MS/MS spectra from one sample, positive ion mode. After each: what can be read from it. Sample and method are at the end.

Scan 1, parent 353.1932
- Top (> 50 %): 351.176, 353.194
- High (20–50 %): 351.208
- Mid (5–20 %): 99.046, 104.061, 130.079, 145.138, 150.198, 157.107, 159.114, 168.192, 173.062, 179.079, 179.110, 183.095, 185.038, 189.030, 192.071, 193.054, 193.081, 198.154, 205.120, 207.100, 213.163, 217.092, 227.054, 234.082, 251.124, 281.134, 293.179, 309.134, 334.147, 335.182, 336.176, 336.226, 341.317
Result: Tentative composition C17H30NaO6+. Observed at 206 s.

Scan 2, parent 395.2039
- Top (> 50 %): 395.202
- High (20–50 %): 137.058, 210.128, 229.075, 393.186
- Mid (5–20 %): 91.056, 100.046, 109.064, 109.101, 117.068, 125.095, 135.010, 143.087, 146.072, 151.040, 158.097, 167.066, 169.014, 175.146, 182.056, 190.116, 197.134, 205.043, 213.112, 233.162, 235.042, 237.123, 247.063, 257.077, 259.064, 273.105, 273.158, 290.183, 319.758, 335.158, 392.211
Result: Ion formula C19H32NaO7+; adduct and structure open. This ion alone may not settle the call. Observed at 205 s.

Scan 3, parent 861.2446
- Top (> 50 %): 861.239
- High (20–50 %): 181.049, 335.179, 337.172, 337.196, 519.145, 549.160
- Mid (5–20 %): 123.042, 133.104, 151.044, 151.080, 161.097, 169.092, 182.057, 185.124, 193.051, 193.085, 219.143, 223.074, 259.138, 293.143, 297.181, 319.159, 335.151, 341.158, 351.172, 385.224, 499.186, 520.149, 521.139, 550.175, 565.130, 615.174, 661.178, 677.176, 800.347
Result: Ion C38H46NaO21+, likely [M+Na]+ of C38H46O21; structure open. This ion alone may not settle the call. Observed at 210 s.
Annotated peaks: 123.042 C5H8NaO2+; 181.049 C9H9O4+; 182.057 C9H10O4+•; 193.085 C11H13O3+; 223.074 C15H11O2+; 297.181 C18H26NaO2+; 335.151 C18H23O6+; 337.196 C26H25+; 385.224 C20H33O7+; 499.186 C16H35O17+; 519.145 C23H28NaO12+; 521.139 C26H26NaO10+; 861.239 precursor

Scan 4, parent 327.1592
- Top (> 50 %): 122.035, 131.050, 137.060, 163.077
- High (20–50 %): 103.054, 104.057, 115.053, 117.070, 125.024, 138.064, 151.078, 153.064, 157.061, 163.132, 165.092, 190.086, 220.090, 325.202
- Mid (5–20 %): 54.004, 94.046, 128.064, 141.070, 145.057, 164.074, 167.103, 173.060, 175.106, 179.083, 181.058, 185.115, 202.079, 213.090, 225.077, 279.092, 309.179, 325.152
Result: Ion C20H23O4+, likely [M+H]+ of C20H22O4; structure open. Observed at 197 s.

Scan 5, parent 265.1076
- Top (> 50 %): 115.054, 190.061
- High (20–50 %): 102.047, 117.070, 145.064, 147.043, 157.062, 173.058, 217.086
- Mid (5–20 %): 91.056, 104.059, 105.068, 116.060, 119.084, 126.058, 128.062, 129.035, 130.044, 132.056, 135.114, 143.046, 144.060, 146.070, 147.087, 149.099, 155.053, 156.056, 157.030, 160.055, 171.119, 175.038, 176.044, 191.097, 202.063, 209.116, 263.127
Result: Ion C14H17O5+, likely [M+H]+ of C14H16O5; structure open. Observed at 202 s.
Annotated peaks: 102.047 C8H6+•; 115.054 C9H7+ loss of C5H10O5; 117.070 C9H9+ loss of C5H8O5; 128.062 C10H8+•; 145.064 C10H9O+ loss of C4H8O4; 147.043 C9H7O2+ loss of C5H10O3; 156.056 C11H8O+•; 175.038 C10H7O3+ loss of C4H10O2; 190.061 C11H10O3+•; 209.116 C12H17O3+ loss of C2O2; 217.086 C13H13O3+ loss of CH4O2
Structure candidates for C14H16O5 [M+H]+, most likely first: COC(=O)C=CC=Cc1cc(OC)c(O)c(OC)c1 (0.10); not listed (0.90)

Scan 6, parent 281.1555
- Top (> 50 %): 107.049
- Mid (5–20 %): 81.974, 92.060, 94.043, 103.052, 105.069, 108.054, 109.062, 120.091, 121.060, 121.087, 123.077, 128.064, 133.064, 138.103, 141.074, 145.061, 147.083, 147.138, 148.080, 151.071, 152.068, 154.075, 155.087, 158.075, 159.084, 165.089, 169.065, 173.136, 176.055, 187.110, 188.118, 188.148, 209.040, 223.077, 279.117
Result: Tentative composition C19H21O2+. A better scan would help confirm this. Observed at 207 s.
Annotated peaks: 105.069 C8H9+ loss of C11H12O2; 107.049 C7H7O+ loss of C12H14O; 133.064 C9H9O+ loss of C10H12O; 169.065 C12H9O+ loss of C7H12O; 187.110 C13H15O+ loss of C6H6O

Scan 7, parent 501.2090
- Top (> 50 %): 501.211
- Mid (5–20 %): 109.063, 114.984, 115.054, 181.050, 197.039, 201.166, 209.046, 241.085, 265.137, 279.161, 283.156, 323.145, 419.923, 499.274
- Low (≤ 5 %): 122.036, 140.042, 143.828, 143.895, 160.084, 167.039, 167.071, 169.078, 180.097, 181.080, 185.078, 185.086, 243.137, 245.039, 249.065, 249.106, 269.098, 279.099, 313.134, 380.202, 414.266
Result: Ion formula C25H34NaO9+; adduct and structure open. This ion alone may not settle the call. Observed at 207 s.

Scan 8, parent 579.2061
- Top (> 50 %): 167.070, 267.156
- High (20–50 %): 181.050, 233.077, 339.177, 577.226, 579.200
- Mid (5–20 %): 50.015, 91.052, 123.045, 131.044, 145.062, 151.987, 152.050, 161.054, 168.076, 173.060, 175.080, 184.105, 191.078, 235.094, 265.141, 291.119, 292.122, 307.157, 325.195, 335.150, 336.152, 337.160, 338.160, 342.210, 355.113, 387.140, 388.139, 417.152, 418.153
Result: Tentative composition C28H35O13+. A better scan would help confirm this. Observed at 193 s.

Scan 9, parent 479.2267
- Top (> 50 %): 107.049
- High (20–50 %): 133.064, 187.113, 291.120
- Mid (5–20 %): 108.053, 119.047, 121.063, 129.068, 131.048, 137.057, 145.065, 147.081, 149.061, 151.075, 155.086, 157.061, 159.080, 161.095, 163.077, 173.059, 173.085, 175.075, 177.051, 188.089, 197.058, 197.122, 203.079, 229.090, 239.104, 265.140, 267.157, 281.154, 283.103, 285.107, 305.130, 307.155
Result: Tentatively OCC1OC(OC(CCc2ccc(O)cc2)CC(O)CCc2ccc(O)cc2)C(O)C(O)C1O or a related isomer (C25H34O9, [M+H]+). Observed at 205 s.
Annotated peaks: 107.049 C7H7O+; 131.048 C9H7O+; 133.064 C9H9O+; 145.065 C10H9O+; 147.081 C10H11O+; 149.061 C9H9O2+; 151.075 C9H11O2+; 155.086 C12H11+; 159.080 C11H11O+; 161.095 C11H13O+; 173.059 C11H9O2+; 175.075 C11H11O2+; 187.113 C13H15O+; 197.058 C13H9O2+; 267.157 C15H23O4+; 281.154 C19H21O2+ loss of C6H14O7; 283.103 C10H19O9+ loss of C15H16; 307.155 C17H23O5+ loss of C8H12O4
Structure candidates for C25H34O9 [M+H]+, most likely first: OCC1OC(OC(CCc2ccc(O)cc2)CC(O)CCc2ccc(O)cc2)C(O)C(O)C1O (0.19); OCC1OC(OC(CCc2ccc(O)cc2)C(O)CCCc2ccc(O)cc2)C(O)C(O)C1O (0.06); not listed (0.75)

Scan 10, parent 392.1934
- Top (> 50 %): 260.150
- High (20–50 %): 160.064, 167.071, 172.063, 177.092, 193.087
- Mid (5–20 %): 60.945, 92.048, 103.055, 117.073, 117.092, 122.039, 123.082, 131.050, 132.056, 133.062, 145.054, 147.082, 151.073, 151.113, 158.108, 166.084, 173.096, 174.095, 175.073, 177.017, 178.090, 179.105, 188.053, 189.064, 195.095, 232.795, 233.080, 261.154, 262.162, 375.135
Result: Tentative composition C18H26N5O5+. Observed at 194 s.
Annotated peaks: 103.055 C8H7+; 117.092 C6H13O2+; 131.050 C9H7O+; 132.056 C7H6N3+; 151.073 C7H9N3O+•; 160.064 C9H8N2O+•; 173.096 C12H13O+; 175.073 C9H9N3O+•; 193.087 C11H13O3+ loss of C7H13N5O2; 233.080 C13H13O4+ loss of C5H13N5O; 260.150 C13H18N5O+ loss of C5H8O4

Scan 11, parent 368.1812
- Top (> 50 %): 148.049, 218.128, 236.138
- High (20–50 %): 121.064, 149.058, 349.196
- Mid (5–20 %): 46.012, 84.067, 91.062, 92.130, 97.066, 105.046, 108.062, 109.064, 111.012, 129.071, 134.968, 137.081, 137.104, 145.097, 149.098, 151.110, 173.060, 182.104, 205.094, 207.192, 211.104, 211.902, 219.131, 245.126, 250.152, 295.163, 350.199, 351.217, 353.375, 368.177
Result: Ion C17H26N3O6+, likely [M+H]+ of C17H25N3O6; structure open. A better scan would help confirm this. Observed at 192 s.
Annotated peaks: 109.064 C7H9O+; 121.064 C6H7N3+•; 137.081 C5H13O4+; 145.097 C6H13N2O2+; 148.049 C7H6N3O+; 149.058 C7H7N3O+•; 151.110 C8H13N3+•; 173.060 C11H9O2+ loss of C6H17N3O4; 182.104 C9H14N2O2+•; 218.128 C12H16N3O+ loss of C5H10O5; 295.163 C15H23N2O4+ loss of C2H3NO2

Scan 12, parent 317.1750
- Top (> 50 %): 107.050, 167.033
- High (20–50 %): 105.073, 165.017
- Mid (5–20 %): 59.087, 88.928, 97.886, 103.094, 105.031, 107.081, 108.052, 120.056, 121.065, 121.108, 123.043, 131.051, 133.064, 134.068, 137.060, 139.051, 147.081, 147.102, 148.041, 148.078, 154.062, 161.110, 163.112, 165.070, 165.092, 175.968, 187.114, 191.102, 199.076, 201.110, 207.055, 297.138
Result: Ion C19H25O4+, likely [M+H]+ of C19H24O4; structure open. Observed at 205 s.
Annotated peaks: 107.050 C7H7O+; 121.065 C8H9O+ loss of C11H16O3; 123.043 C7H7O2+ loss of C12H18O2; 137.060 C8H9O2+ loss of C11H16O2; 147.081 C10H11O+ loss of C9H14O3; 147.102 C7H15O3+ loss of C12H10O; 163.112 C11H15O+ loss of C8H10O3; 165.070 C13H9+ loss of C6H16O4; 165.092 C10H13O2+ loss of C9H12O2; 167.033 C8H7O4+ loss of C11H18; 199.076 C13H11O2+ loss of C6H14O2

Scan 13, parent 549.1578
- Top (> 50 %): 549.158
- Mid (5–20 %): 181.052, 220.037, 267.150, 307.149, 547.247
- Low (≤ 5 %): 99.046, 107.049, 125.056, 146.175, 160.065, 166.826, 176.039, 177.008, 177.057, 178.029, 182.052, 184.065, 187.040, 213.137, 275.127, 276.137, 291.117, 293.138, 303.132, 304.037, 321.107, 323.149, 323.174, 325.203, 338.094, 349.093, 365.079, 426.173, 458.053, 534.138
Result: Tentative composition C24H30NaO13+. A better scan would help confirm this. Observed at 210 s.

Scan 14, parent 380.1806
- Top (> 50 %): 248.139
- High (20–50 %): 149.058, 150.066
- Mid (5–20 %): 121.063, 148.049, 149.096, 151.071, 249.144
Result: Likely CCCCCC(=O)Cc1cnc2ccn(C3OC(CO)C(O)C3O)c(=O)n12 (C18H25N3O6, [M+H]+). Class: Pyrimidine nucleosides. Observed at 202 s.
Annotated peaks: 121.063 C6H7N3+•; 148.049 C7H6N3O+; 149.058 C7H7N3O+•; 149.096 C10H13O+; 150.066 C7H8N3O+; 248.139 C13H18N3O2+ (*n1ccc2ncc(CC(=O)CCCCC)n2c1=O)
Structure candidates for C18H25N3O6 [M+H]+, most likely first: CCCCCC(=O)Cc1cnc2ccn(C3OC(CO)C(O)C3O)c(=O)n12 (0.73); not listed (0.27)

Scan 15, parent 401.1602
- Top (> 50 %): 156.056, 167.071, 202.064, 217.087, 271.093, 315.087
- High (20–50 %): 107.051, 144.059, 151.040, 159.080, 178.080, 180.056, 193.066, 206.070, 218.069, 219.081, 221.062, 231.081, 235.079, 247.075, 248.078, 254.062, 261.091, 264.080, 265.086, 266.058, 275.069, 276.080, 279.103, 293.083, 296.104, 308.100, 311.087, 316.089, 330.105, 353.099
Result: Tentative composition C22H25O7+. A better scan would help confirm this. Observed at 201 s.

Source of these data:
Study organism: Homo sapiens
Acquired on: maXis
Preparation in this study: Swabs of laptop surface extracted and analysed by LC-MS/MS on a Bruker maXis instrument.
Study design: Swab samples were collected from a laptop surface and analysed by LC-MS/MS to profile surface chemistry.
Setting: laptop surface
Material: laptop surface swab
Dataset: laptop v3
